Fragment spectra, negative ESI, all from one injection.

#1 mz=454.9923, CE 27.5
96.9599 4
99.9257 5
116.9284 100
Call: Reads as inorganic or metal-containing ion. Confidence 0.65.

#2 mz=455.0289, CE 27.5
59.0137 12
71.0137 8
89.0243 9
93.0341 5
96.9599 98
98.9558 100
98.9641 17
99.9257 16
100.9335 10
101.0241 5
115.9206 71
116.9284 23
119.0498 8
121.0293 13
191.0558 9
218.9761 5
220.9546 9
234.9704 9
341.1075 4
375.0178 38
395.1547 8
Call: Small ions: 101.0241 C4H5O3-, 89.0243 C3H5O3-, 71.0137 C3H3O2-, 59.0137 C2H3O2-. No formula scored well. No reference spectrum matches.

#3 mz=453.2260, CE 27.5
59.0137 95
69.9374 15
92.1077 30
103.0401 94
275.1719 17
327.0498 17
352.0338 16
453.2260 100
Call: Small ions: 103.0401 C4H7O3-, 59.0137 C2H3O2-. No formula scored well. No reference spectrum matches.

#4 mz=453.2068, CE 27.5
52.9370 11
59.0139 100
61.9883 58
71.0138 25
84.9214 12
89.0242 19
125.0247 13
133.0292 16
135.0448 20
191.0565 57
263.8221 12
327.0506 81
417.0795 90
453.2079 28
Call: Small ions: 125.0247 C6H5O3-, 89.0242 C3H5O3-, 71.0138 C3H3O2-, 59.0139 C2H3O2-. Commonly read as 89.0242 (lactate), though other structures fit. No formula scored well. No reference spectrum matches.

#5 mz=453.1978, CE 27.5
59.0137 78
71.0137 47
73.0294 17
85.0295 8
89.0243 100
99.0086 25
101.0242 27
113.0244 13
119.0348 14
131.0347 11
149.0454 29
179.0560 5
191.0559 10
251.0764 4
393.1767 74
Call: Precursor loses C2H4O2 to 393.1767. Tentatively 3-Hexenylvicianoside, CCC=CCCOC1OC(COC2OCC(O)C(O)C2O)C(O)C(O)C1O or a related isomer (C17H30O10, [M+CH3COO]-). Confidence 0.56.

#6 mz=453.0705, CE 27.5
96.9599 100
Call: C16H21O13S-; most likely C16H22O13S as [M-H]-. No structure assigned. Confidence 0.75.

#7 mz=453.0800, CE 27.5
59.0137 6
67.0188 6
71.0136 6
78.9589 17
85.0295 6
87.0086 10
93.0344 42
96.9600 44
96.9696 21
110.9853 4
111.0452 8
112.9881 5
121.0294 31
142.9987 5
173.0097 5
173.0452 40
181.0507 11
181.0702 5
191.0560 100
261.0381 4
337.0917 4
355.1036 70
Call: Precursor loses H3PO4 to 355.1036. Small ions: 111.0452 C6H7O2-, 93.0344 C6H5O-, 87.0086 C3H3O3-, 85.0295 C4H5O2-, 71.0136 C3H3O2-, 67.0188 C4H3O-, 59.0137 C2H3O2-. Commonly read as 93.0344 (phenolate), though other structures fit. No formula scored well. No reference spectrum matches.

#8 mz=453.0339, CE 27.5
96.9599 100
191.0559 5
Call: Candidate ion formulas, none certain: C15H17O14S- (92% of fragment height). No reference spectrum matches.

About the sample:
Species named by the depositors: Nerium oleander
Acquired on: Q Exactive
Title: Reference metabolome of Nerium oleander, several tissues, redundant spectra removed
